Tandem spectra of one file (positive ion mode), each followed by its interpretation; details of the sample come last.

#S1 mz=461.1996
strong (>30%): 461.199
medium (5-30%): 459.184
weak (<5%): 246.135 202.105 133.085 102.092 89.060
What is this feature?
Low-mass fragments fit 102.092 C5H12NO+, 89.060 C4H9O2+. It comes off at 185 s.

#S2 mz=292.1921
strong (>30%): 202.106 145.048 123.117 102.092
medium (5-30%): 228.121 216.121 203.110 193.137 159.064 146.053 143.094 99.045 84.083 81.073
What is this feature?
Low-mass fragments fit 123.117 C9H15+, 102.092 C5H12NO+, 99.045 C5H7O2+. It comes off at 188 s.

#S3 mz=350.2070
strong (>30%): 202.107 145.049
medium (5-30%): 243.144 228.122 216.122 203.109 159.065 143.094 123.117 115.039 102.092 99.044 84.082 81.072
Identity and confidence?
Ion C18H28N3O4+, likely [M+H]+ of C18H27N3O4; structure open. A better scan would help confirm this. Confidence 0.72. It comes off at 189 s.
Structure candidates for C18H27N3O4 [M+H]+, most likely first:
- Leu-Ala-Phe, CC(C)CC(N)C(=O)NC(C)C(=O)NC(Cc1ccccc1)C(=O)O (6%)
- Phe-Ala-Ile, CCC(C)C(NC(=O)C(C)NC(=O)C(N)Cc1ccccc1)C(=O)O (6%)
- Phe-Ile-Ala, CCC(C)C(NC(=O)C(N)Cc1ccccc1)C(=O)NC(C)C(=O)O (4%)
- Ala-Phe-Leu, CC(C)CC(NC(=O)C(Cc1ccccc1)NC(=O)C(C)N)C(=O)O (4%)
- Phe-Leu-Ala, CC(C)CC(NC(=O)C(N)Cc1ccccc1)C(=O)NC(C)C(=O)O (4%)
- none of these (76%)
Fragment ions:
- 228.122 C11H18NO4+
- 216.122 C10H18NO4+
- 202.107 C9H16NO4+
- 159.065 C7H11O4+
- 145.049 C6H9O4+
- 123.117 C9H15+
- 115.039 C5H7O3+
- 102.092 C5H12NO+
- 99.044 C5H7O2+

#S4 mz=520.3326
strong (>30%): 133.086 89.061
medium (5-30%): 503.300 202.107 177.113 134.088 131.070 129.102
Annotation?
[M+NH4]+ of C22H46O12; best candidate, uncertain: undecaethylene glycol, OCCOCCOCCOCCOCCOCCOCCOCCOCCOCCOCCO. A better scan would help confirm this. Confidence 0.55. It comes off at 191 s.
Structure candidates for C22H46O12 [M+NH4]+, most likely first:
- undecaethylene glycol, OCCOCCOCCOCCOCCOCCOCCOCCOCCOCCOCCO (55%)
- CCOC(O)COCCOCCOCCOCCOCCOCCOCCOCCOCCO (3%)
- none of these (42%)
Fragment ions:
- 202.107 C9H16NO4+
- 133.086 C6H13O3+
- 131.070 C6H11O3+

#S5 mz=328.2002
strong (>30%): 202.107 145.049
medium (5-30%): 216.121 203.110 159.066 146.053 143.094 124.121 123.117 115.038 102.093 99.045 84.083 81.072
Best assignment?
Low-mass fragments fit 123.117 C9H15+, 115.038 C5H7O3+. It comes off at 193 s.

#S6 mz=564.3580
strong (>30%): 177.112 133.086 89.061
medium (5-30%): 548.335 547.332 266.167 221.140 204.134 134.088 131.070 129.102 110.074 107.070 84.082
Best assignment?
Likely dodecaethylene glycol, OCCOCCOCCOCCOCCOCCOCCOCCOCCOCCOCCOCCO (C24H50O13, [M+NH4]+). Class: Organooxygen compounds. Confidence 0.77. It comes off at 196 s.
Structure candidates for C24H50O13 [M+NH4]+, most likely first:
- dodecaethylene glycol, OCCOCCOCCOCCOCCOCCOCCOCCOCCOCCOCCOCCO (77%)
- none of these (23%)
Fragment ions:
- 547.332 C24H51O13+ (loss of NH3)
- 177.112 C8H17O4+ from *CCOCCOCCOCCO
- 133.086 C6H13O3+ from *CCOCCOCCO
- 131.070 C6H11O3+
- 107.070 C4H11O3+ from *OCCOCCO

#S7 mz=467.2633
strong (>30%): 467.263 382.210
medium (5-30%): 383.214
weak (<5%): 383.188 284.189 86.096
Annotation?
Ion C24H36N4NaO4+, likely [M+Na]+ of C24H36N4O4; structure open. A better scan would help confirm this. Confidence 0.74. It comes off at 197 s.
Structure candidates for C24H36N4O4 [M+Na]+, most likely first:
- CC(C)NC(=O)N1CCC(CC(=O)O)C(CCN2CC3CC(C2)c2cccc(=O)n2C3)C1 (10%)
- CCCNC(=O)N(C)CC1Oc2ncc(C3=CCCC3)cc2C(=O)N(C(C)CO)CC1C (4%)
- none of these (86%)
Fragment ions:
- 467.263 precursor
- 382.210 C20H29N3NaO3+ (loss of C4H7NO)
- 284.189 C18H24N2O+•
- 86.096 C5H12N+

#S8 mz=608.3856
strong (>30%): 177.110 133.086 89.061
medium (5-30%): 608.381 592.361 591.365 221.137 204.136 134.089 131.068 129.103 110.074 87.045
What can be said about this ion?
Ion formula C26H58NO14+; adduct and structure open. A better scan would help confirm this. It comes off at 201 s.

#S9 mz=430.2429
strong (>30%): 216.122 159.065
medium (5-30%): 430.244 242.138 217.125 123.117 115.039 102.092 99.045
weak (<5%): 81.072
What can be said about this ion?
Likely COC(=O)CCC(=O)OCCN1C(C)(C)CC(OC(=O)CCC(=O)OC)CC1(C)C (C21H35NO8, [M+H]+). Class: Carboxylic acids and derivatives. Confidence 0.78. It comes off at 202 s.
Structure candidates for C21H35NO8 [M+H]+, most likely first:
- COC(=O)CCC(=O)OCCN1C(C)(C)CC(OC(=O)CCC(=O)OC)CC1(C)C (78%)
- none of these (22%)
Fragment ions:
- 430.244 precursor
- 242.138 C12H20NO4+
- 216.122 C10H18NO4+
- 159.065 C7H11O4+ from *CCOC(=O)CCC(=O)OC
- 123.117 C9H15+
- 115.039 C5H7O3+ from *C(=O)CCC(=O)OC
- 102.092 C5H12NO+
- 99.045 C5H7O2+

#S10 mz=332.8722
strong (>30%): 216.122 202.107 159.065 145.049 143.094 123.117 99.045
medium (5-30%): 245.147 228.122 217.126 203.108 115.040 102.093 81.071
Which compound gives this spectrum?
Low-mass fragments fit 123.117 C9H15+, 115.040 C5H7O3+. It comes off at 204 s.

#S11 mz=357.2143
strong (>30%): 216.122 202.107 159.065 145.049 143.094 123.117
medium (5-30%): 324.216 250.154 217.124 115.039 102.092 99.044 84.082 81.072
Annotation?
Probably not a sample metabolite as such: magnesium adduct ion, MgC17H34N2O2Cl+. Confidence 0.51. It comes off at 206 s.

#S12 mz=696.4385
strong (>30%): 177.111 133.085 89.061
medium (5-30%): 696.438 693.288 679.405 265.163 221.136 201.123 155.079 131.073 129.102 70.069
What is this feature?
Likely HO-PEG15-OH, OCCOCCOCCOCCOCCOCCOCCOCCOCCOCCOCCOCCOCCOCCOCCO (C30H62O16, [M+NH4]+). A better scan would help confirm this. Confidence 0.74. It comes off at 209 s.
Structure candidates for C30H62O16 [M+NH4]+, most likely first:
- HO-PEG15-OH, OCCOCCOCCOCCOCCOCCOCCOCCOCCOCCOCCOCCOCCOCCOCCO (74%)
- none of these (26%)
Fragment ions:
- 696.438 precursor
- 265.163 C12H25O6+ from *CCOCCOCCOCCOCCOCCO
- 177.111 C8H17O4+ from *CCOCCOCCOCCO
- 133.085 C6H13O3+ from *CCOCCOCCO

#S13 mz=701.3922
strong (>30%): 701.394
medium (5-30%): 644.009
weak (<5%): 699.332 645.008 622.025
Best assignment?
Ion formula C30H62NaO16+; adduct and structure open. Another ion of the same compound would help confirm this. It comes off at 211 s.

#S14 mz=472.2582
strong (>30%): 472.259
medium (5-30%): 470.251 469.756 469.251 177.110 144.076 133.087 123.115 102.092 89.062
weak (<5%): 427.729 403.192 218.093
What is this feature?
Low-mass fragments fit 144.076 C5H10N3O2+, 102.092 C5H12NO+. It comes off at 227 s.

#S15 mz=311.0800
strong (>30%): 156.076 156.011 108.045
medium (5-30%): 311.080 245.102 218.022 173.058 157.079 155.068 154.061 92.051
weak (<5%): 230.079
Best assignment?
Likely Sulfadimethoxine, COc1cc(NS(=O)(=O)c2ccc(N)cc2)nc(OC)n1 (C12H14N4O4S, [M+H]+). Class: Benzene and substituted derivatives. Confidence 0.79. It comes off at 228 s.
Structure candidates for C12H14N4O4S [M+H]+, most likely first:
- Sulfadimethoxine, COc1cc(NS(=O)(=O)c2ccc(N)cc2)nc(OC)n1 (79%)
- sulphamoprine, COc1cc(OC)nc(NS(=O)(=O)c2ccc(N)cc2)n1 (9%)
- Sulfadoxine, COc1ncnc(NS(=O)(=O)c2ccc(N)cc2)c1OC (5%)
- none of these (7%)
Fragment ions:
- 311.080 precursor
- 245.102 C12H13N4O2+ (loss of H2O2S)
- 218.022 C6H8N3O4S+ from *S(=O)(=O)Nc1cc(OC)nc(OC)n1
- 156.076 C6H10N3O2+ from *Nc1cc(OC)nc(OC)n1
- 156.011 C6H6NO2S+ from *S(=O)(=O)c1ccc(N)cc1
- 154.061 C6H8N3O2+ from *Nc1cc(OC)nc(OC)n1
- 108.045 C6H6NO+

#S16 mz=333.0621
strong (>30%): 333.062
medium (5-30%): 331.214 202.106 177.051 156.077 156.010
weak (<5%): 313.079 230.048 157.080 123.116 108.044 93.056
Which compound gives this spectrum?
Likely Sulfadimethoxine, COc1cc(NS(=O)(=O)c2ccc(N)cc2)nc(OC)n1 (C12H14N4O4S, [M+Na]+). It comes off at 229 s.

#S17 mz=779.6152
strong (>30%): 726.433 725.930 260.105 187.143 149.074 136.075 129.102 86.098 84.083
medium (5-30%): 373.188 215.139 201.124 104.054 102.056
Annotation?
Low-mass fragments fit 102.056 C4H8NO2+. It comes off at 234 s.

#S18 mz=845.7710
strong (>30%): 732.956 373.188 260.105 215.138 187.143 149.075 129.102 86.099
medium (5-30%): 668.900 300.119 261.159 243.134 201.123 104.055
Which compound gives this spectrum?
Unknown. It comes off at 235 s.

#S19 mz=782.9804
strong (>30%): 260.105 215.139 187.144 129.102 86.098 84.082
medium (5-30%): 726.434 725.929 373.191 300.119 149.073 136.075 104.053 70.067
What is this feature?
Not annotated. It comes off at 236 s.

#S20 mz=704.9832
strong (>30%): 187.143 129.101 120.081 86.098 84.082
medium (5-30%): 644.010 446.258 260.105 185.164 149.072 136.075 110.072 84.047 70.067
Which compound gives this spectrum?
Low-mass fragments fit 120.081 C8H10N+. Often a marker: 120.081 (phenylalanine immonium); isomers are possible. It comes off at 238 s.

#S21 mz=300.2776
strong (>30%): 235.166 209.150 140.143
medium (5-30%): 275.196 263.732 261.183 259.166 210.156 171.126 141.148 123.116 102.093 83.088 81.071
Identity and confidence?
Unknown. It comes off at 240 s.

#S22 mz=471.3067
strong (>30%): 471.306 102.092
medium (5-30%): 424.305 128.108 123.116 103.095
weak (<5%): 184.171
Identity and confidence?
Ion C24H43N2O7+, likely [M+H]+ of C24H42N2O7; structure open. Confidence 0.80. It comes off at 278 s.
Fragment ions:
- 471.306 precursor
- 184.171 C11H22NO+
- 123.116 C9H15+
- 102.092 C5H12NO+

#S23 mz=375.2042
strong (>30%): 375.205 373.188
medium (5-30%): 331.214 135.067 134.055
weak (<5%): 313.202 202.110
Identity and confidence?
Tentative composition C24H27N2O2+. A better scan would help confirm this. It comes off at 281 s.

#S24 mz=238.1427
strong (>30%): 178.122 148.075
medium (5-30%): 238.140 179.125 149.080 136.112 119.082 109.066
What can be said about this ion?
Ion C13H20NO3+, likely [M+H]+ of C13H19NO3; structure open. Confidence 0.85. It comes off at 291 s.
Fragment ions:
- 178.122 C11H16NO+ (loss of C2H4O2)
- 148.075 C9H10NO+ (loss of C4H10O2)
- 136.112 C9H14N+

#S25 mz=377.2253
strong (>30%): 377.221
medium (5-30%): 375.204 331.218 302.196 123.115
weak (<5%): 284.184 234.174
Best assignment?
Tentative composition C21H30FN2O3+. A better scan would help confirm this. It comes off at 300 s.

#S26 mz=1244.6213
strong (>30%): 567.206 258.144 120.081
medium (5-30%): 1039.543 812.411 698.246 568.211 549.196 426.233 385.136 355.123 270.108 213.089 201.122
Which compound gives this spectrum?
Low-mass fragments fit 120.081 C8H10N+. Often a marker: 120.081 (phenylalanine immonium); isomers are possible. It comes off at 302 s.

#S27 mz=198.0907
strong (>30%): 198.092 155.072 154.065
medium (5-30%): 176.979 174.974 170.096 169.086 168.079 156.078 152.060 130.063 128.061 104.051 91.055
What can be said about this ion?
Tentative composition C13H12NO+. The call may need more than this one scan. It comes off at 304 s.

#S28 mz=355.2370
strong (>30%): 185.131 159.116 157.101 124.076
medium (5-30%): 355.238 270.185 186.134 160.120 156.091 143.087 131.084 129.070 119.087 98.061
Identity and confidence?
Tentative composition C22H31N2O2+. Confidence 0.77. It comes off at 304 s.
Fragment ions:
- 355.238 precursor
- 270.185 C18H24NO+ (loss of C4H7NO)
- 185.131 C14H17+
- 159.116 C12H15+
- 157.101 C12H13+
- 129.070 C10H9+
- 124.076 C7H10NO+

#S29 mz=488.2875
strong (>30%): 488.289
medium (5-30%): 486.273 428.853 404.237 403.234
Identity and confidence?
Tentative composition C28H39N3NaO3+. A better scan would help confirm this. It comes off at 309 s.

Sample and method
Organism: Mus musculus
Acquired on: impact
Preparation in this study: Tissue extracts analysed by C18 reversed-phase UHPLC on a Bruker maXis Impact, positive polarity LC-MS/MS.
Material: uterus
Method: C18 RP-UHPLC positive maXis Impact
Treatment: GBS colonization
Tags: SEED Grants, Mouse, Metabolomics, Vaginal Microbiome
